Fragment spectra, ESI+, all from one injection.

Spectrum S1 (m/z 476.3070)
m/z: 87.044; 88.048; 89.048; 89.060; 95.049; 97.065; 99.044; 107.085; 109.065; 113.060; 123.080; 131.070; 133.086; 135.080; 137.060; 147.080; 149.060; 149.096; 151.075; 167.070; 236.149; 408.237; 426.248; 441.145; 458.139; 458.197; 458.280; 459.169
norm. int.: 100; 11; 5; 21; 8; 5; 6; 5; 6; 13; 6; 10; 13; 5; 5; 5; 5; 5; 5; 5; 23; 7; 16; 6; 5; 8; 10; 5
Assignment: Tentative composition C20H46NO11+. Elutes at 4.8 min.
Peaks: m/z 87.044 C4H7O2+; m/z 89.060 C4H9O2+; m/z 95.049 C6H7O+; m/z 97.065 C6H9O+; m/z 99.044 C5H7O2+; m/z 107.085 C8H11+; m/z 109.065 C7H9O+; m/z 113.060 C6H9O2+; m/z 123.080 C8H11O+; m/z 131.070 C6H11O3+; m/z 133.086 C6H13O3+; m/z 135.080 C9H11O+; m/z 137.060 C8H9O2+; m/z 147.080 C10H11O+; m/z 149.060 C9H9O2+; m/z 149.096 C10H13O+; m/z 151.075 C9H11O2+; m/z 167.070 C9H11O3+; m/z 236.149 C10H22NO5+

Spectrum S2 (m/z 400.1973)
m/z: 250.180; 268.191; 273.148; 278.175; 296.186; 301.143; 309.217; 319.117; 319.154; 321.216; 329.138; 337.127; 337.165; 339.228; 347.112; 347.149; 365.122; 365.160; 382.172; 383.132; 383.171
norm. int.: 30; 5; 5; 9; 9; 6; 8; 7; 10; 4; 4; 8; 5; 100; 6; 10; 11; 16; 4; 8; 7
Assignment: The ion is C19H30NO8+. Elutes at 4.8 min.

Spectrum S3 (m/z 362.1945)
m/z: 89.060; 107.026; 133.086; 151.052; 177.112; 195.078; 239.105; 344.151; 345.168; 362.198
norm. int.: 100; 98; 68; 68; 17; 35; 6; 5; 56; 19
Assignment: [M+NH4]+ of C14H29ClO7; best candidate, uncertain: OCCOCCOCCOCCOCCOCCOCCCl. Class: Organooxygen compounds. Elutes at 4.8 min.
Peaks: m/z 89.060 C4H9O2+; m/z 107.026 C4H8ClO+; m/z 133.086 C6H13O3+; m/z 151.052 C6H12ClO2+; m/z 177.112 C8H17O4+; m/z 195.078 C8H16ClO3+; m/z 345.168 C14H30ClO7+ (loss of NH3); m/z 362.198 precursor
Ranked candidates for C14H29ClO7 [M+NH4]+: OCCOCCOCCOCCOCCOCCOCCCl (63%); other (37%)

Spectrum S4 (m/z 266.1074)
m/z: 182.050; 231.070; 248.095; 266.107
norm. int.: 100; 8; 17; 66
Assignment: Likely CSc1nc(NCC=C(C)CO)c2[nH]cnc2n1 (C11H15N5OS, [M+H]+). Class: Imidazopyrimidines. Elutes at 4.8 min.
Peaks: m/z 182.050 C6H8N5S+ (*Nc1nc(SC)nc2nc[nH]c12); m/z 231.070 C11H11N4S+ (loss of H2O + NH3); m/z 266.107 precursor
Ranked candidates for C11H15N5OS [M+H]+: CSc1nc(NCC=C(C)CO)c2[nH]cnc2n1 (80%); other (20%)

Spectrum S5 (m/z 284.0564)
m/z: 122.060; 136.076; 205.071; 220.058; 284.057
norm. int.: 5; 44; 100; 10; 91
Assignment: [M+H]+ of C10H12F3NO3S; best candidate, uncertain: Cc1c(OCC(F)(F)F)ccnc1CS(C)(=O)=O. Class: Pyridines and derivatives. Elutes at 4.8 min.
Peaks: m/z 122.060 C7H8NO+; m/z 136.076 C8H10NO+; m/z 205.071 C9H10F3NO+•; m/z 220.058 C9H9F3NO2+ (loss of CH4OS); m/z 284.057 precursor
Ranked candidates for C10H12F3NO3S [M+H]+: Cc1c(OCC(F)(F)F)ccnc1CS(C)(=O)=O (56%); Cc1c(OCC(F)(F)F)ccnc1CS(=O)CO (8%); other (36%)

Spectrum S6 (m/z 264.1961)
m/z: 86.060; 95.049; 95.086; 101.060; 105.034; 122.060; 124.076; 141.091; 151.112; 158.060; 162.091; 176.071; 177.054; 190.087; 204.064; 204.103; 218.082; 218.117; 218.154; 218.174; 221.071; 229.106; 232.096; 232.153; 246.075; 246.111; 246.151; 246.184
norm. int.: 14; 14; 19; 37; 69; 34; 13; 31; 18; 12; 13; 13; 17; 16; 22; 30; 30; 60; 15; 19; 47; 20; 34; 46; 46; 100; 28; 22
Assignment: Mass differences fit H2O to 246.184, C2H6O to 218.154. Small ions: 151.112 C10H15O+, 141.091 C8H13O2+, 124.076 C7H10NO+, 122.060 C7H8NO+, 101.060 C5H9O2+, 95.086 C7H11+, 95.049 C6H7O+, 86.060 C4H8NO+. No confident formula. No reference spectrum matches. Elutes at 4.8 min.

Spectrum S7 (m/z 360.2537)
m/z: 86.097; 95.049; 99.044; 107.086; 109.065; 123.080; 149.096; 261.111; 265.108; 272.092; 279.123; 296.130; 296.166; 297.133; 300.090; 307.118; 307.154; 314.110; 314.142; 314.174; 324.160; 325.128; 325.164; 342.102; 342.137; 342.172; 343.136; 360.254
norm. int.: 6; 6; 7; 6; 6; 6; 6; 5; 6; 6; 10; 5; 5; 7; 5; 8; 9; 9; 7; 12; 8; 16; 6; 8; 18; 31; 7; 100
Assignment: Small ions: 149.096 C10H13O+, 123.080 C8H11O+, 109.065 C7H9O+, 107.086 C8H11+, 99.044 C5H7O2+, 95.049 C6H7O+, 86.097 C5H12N+. Commonly read as 86.097 (leucine or isoleucine immonium), though other structures fit. No confident formula. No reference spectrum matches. Elutes at 4.8 min.

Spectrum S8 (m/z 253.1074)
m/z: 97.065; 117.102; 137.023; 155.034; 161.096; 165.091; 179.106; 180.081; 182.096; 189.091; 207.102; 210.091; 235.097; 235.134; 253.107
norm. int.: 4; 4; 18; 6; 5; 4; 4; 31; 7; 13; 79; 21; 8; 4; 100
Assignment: C13H17O5+; most likely C13H16O5 as [M+H]+. No structure assigned. Elutes at 4.8 min.
Peaks: m/z 97.065 C6H9O+; m/z 137.023 C7H5O3+; m/z 155.034 C7H7O4+ (loss of C6H10O); m/z 161.096 C11H13O+ (loss of C2H4O4); m/z 165.091 C10H13O2+ (loss of C3H4O3); m/z 179.106 C11H15O2+ (loss of C2H2O3); m/z 189.091 C12H13O2+ (loss of CH2O2 + H2O); m/z 207.102 C12H15O3+ (loss of CH2O2); m/z 235.097 C13H15O4+ (loss of H2O); m/z 253.107 precursor

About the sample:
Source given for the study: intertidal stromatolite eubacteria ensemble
Mass spectrometer: Q Exactive
Preparation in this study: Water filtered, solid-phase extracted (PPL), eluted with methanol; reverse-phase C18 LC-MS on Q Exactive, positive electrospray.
Sample: extract: methanol (100%); site: S2; method: C18 reverse phase, positive ESI, Q Exactive; setting: stromatolite barrage pool; material: pool water (dissolved organic matter)
Title: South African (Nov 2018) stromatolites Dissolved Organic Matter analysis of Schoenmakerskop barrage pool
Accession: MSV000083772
